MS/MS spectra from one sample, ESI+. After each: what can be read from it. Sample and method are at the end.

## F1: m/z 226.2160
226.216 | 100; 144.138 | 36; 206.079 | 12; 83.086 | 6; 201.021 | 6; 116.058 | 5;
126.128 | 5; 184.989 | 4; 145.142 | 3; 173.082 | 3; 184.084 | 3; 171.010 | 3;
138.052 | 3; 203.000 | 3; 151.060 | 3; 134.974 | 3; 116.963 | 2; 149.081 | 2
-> Ion C14H28NO+, likely [M+H]+ of C14H27NO; structure open. (p = 0.89). Retention time: 2.5 min.
Peak formulas, by exact mass: m/z 83.086 C6H11+ (loss of C8H17NO); m/z 126.128 C8H16N+ (loss of C6H12O); m/z 144.138 C8H18NO+ (loss of C6H10); m/z 226.216 precursor
Candidates for C14H27NO [M+H]+, with the chance of each: 2-(dicyclohexylamino)ethanol, OCCN(C1CCCCC1)C1CCCCC1 (27%); N-cyclohexyloctanamide, CCCCCCCC(=O)NC1CCCCC1 (5%); other (68%)

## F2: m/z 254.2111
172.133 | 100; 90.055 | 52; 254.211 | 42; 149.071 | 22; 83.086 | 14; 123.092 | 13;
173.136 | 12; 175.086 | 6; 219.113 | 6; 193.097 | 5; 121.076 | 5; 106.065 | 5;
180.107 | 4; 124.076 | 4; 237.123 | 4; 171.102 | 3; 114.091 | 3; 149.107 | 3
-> Tentative composition C15H28NO2+. A better scan would help confirm this. (p = 0.87). Retention time: 2.5 min.
Peak formulas, by exact mass: m/z 83.086 C6H11+ (loss of C9H17NO2); m/z 90.055 C3H8NO2+ (loss of C12H20); m/z 106.065 C7H8N+ (loss of C8H20O2); m/z 172.133 C9H18NO2+ (loss of C6H10); m/z 254.211 precursor

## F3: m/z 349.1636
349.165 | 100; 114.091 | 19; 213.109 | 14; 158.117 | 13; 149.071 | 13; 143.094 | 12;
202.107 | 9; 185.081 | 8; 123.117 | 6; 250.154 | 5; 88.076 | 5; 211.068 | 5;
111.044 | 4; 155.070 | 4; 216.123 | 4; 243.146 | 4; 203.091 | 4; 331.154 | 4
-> Formula candidates: C14H25N2O8+ (100% of fragment height). Mass differences fit H2O to 331.154. Small ions: 88.076 C4H10NO+. Retention time: 2.5 min.

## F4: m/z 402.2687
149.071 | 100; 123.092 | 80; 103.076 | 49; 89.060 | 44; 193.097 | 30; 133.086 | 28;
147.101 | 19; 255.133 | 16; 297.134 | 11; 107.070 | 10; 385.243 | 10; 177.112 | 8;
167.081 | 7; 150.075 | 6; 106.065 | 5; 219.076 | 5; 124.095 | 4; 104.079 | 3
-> Tentative composition C17H40NO9+. Some main peaks are unassigned, so the spectrum may be mixed. Retention time: 2.5 min.

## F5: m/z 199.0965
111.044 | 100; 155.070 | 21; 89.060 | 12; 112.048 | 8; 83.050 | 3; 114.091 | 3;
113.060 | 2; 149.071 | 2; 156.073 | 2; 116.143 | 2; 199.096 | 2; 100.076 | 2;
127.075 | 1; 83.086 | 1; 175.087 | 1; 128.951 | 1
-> Tentative composition C10H15O4+. (p = 0.69). Retention time: 2.5 min.
Peak formulas, by exact mass: m/z 89.060 C4H9O2+ (loss of C6H6O2); m/z 111.044 C6H7O2+ (loss of C4H8O2); m/z 199.096 precursor

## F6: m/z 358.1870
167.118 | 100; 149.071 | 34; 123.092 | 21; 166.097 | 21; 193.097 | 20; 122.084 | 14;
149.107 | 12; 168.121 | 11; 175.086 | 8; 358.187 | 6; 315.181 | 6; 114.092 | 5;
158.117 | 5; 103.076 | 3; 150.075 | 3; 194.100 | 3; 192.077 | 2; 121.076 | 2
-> Ion C18H24N5O3+, likely [M+H]+ of C18H23N5O3; structure open. (p = 0.86). Retention time: 2.5 min.
Peak formulas, by exact mass: m/z 114.092 C6H12NO+; m/z 123.092 C7H11N2+; m/z 149.071 C8H9N2O+; m/z 149.107 C9H13N2+; m/z 158.117 C8H16NO2+; m/z 166.097 C8H12N3O+ (loss of C10H12N2O2); m/z 167.118 C9H15N2O+ (loss of C9H9N3O2); m/z 175.086 C10H11N2O+ (loss of C8H13N3O2); m/z 193.097 C10H13N2O2+ (loss of C8H11N3O); m/z 315.181 C17H23N4O2+ (loss of HNCO); m/z 358.187 precursor

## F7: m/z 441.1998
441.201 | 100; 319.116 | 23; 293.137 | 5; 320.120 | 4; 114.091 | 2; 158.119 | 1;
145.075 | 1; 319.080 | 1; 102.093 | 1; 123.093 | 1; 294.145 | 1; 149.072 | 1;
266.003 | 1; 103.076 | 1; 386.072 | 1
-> Ion C23H26N6NaO2+, likely [M+Na]+ of C23H26N6O2; structure open. Class: Benzene and substituted derivatives. Another ion of the same compound would help confirm this. (p = 0.89). Retention time: 2.5 min.
Peak formulas, by exact mass: m/z 102.093 C5H12NO+; m/z 114.091 C6H12NO+; m/z 123.093 C7H11N2+; m/z 149.072 C8H9N2O+; m/z 158.119 C8H16NO2+; m/z 294.145 C17H21NNaO2+ (loss of C6H5N5); m/z 441.201 precursor

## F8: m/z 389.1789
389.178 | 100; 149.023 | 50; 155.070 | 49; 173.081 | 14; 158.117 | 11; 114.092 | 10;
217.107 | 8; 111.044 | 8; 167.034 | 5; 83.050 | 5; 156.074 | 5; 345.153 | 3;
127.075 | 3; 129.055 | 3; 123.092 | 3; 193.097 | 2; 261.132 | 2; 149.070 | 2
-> Tentatively 1,4,7,14,17-pentaoxacyclotricosane-8,13,18,23-tetrone, O=C1CCCCC(=O)OCCOC(=O)CCCCC(=O)OCCOCCO1 (C18H28O9, [M+H]+). (p = 0.63). Retention time: 2.5 min.
Peak formulas, by exact mass: m/z 83.050 C5H7O+; m/z 111.044 C6H7O2+; m/z 127.075 C7H11O2+; m/z 129.055 C6H9O3+; m/z 149.023 C8H5O3+; m/z 167.034 C8H7O4+; m/z 345.153 C16H25O8+ (loss of C2H4O); m/z 389.178 precursor
Candidates for C18H28O9 [M+H]+, with the chance of each: 1,4,7,14,17-pentaoxacyclotricosane-8,13,18,23-tetrone, O=C1CCCCC(=O)OCCOC(=O)CCCCC(=O)OCCOCCO1 (63%); other (37%)

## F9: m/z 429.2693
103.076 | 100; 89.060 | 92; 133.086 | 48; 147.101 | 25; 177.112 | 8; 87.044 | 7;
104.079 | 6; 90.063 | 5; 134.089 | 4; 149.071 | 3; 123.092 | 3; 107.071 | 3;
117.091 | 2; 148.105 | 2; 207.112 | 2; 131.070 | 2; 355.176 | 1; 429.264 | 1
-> Likely nonaethylene glycol monomethyl ether, COCCOCCOCCOCCOCCOCCOCCOCCOCCO (C19H40O10, [M+H]+). (p = 0.76). Retention time: 2.5 min.
Peak formulas, by exact mass: m/z 87.044 C4H7O2+; m/z 89.060 C4H9O2+; m/z 103.076 C5H11O2+ from *CCOCCOC; m/z 133.086 C6H13O3+; m/z 147.101 C7H15O3+ from *CCOCCOCCOC; m/z 177.112 C8H17O4+
Candidates for C19H40O10 [M+H]+, with the chance of each: nonaethylene glycol monomethyl ether, COCCOCCOCCOCCOCCOCCOCCOCCOCCO (76%); other (24%)

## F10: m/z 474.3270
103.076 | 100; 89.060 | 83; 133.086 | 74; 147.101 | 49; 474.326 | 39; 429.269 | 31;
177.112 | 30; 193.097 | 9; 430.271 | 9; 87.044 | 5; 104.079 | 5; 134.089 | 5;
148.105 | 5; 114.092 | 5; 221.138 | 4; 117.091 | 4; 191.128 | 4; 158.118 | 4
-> Ion C21H48NO10+, likely [M+NH4]+ of C21H44O10; structure open. A better scan would help confirm this. (p = 0.91). Retention time: 2.6 min.
Peak formulas, by exact mass: m/z 87.044 C4H7O2+; m/z 89.060 C4H9O2+; m/z 103.076 C5H11O2+; m/z 133.086 C6H13O3+; m/z 147.101 C7H15O3+; m/z 177.112 C8H17O4+; m/z 429.269 C19H41O10+ (loss of C2H7N); m/z 474.326 precursor

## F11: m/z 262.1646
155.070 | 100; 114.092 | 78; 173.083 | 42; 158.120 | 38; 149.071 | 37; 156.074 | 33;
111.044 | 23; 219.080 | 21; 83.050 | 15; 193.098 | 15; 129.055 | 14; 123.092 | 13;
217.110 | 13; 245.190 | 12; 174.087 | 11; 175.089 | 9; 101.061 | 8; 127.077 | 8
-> Ion C12H24NO5+, likely [M+H]+ of C12H23NO5; structure open. Some main peaks are unassigned, so the spectrum may be mixed. Retention time: 2.6 min.

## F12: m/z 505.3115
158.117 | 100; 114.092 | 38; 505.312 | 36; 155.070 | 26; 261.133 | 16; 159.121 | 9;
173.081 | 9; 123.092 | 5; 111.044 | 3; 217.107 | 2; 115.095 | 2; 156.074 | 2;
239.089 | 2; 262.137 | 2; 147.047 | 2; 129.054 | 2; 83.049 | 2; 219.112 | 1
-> Tentative composition C24H45N2O9+. (p = 0.50). Retention time: 2.6 min.
Peak formulas, by exact mass: m/z 114.092 C6H12NO+; m/z 123.092 C7H11N2+; m/z 158.117 C8H16NO2+; m/z 261.133 C12H21O6+; m/z 505.312 precursor

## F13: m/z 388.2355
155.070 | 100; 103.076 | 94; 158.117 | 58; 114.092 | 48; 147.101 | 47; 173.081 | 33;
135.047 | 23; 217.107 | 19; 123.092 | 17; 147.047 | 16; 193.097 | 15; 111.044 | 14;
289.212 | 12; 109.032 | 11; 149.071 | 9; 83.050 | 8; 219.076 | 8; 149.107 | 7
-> Tentative composition C20H30N5O3+. Another ion of the same compound would help confirm this. (p = 0.53). Retention time: 2.6 min.
Peak formulas, by exact mass: m/z 83.050 C5H7O+; m/z 103.076 C5H11O2+; m/z 111.044 C6H7O2+; m/z 114.092 C6H12NO+; m/z 123.092 C7H11N2+; m/z 147.101 C7H15O3+; m/z 149.071 C8H9N2O+; m/z 158.117 C8H16NO2+; m/z 193.097 C10H13N2O2+ (loss of C10H17N3O); m/z 219.076 C11H11N2O3+ (loss of C9H19N3)

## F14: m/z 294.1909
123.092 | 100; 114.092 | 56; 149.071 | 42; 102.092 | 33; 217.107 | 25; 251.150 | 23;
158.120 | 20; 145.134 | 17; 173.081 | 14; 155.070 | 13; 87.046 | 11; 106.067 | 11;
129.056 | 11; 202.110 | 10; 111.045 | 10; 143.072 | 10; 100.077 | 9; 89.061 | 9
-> Tentative composition C13H28NO6+. A better scan would help confirm this. (p = 0.77). Retention time: 2.6 min.
Peak formulas, by exact mass: m/z 87.046 C4H7O2+; m/z 89.061 C4H9O2+; m/z 111.045 C6H7O2+ (loss of C7H21NO4); m/z 129.056 C6H9O3+ (loss of C7H19NO3); m/z 143.072 C7H11O3+ (loss of C6H17NO3); m/z 158.120 C8H16NO2+ (loss of C5H12O4); m/z 251.150 C11H23O6+ (loss of C2H5N)

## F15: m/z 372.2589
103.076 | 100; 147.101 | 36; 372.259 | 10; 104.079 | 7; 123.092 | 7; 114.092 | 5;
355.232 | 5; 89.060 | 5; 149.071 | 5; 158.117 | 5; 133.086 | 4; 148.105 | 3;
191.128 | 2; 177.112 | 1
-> Likely COCCOCCOCCOCCOCCOCCOCCOC (C16H34O8, [M+NH4]+). Class: Organooxygen compounds. (p = 0.80). Retention time: 2.6 min.
Peak formulas, by exact mass: m/z 89.060 C4H9O2+ from *COCCOC; m/z 103.076 C5H11O2+ from *CCOCCOC; m/z 147.101 C7H15O3+ from *CCOCCOCCOC; m/z 158.117 C8H16NO2+; m/z 355.232 C16H35O8+ (loss of NH3); m/z 372.259 precursor
Candidates for C16H34O8 [M+NH4]+, with the chance of each: COCCOCCOCCOCCOCCOCCOCCOC (80%); other (20%)

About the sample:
Organism or sample type: Homo sapiens
Acquired on: Q Exactive
Study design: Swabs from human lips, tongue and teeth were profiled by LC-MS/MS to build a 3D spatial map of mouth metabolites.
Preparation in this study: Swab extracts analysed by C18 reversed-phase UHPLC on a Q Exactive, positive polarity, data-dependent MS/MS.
Method: C18 RP-UHPLC, Q Exactive, positive mode
Material: mouth swab
Dataset: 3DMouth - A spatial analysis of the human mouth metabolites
Keywords: Human, Swab, Mouth, Teeth
Accession: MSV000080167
